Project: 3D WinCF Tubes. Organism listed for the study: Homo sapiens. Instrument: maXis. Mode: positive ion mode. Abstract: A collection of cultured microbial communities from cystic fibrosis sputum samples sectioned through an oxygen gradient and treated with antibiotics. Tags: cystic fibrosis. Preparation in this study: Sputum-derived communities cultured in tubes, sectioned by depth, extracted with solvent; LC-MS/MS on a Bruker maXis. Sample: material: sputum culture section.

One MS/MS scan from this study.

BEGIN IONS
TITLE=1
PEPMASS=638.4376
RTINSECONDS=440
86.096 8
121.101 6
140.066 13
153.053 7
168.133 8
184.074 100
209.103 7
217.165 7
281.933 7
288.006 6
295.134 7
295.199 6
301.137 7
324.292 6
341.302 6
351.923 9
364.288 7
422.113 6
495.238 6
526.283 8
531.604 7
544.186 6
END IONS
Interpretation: A weak lead: PS O-26:0, C32H64NO9P, [M+H]+.
Peak assignments: 86.096 = C5H12N+; 121.101 = C9H13+; 153.053 = C8H9O3+; 209.103 = C8H17O6+; 341.302 = C21H41O3+
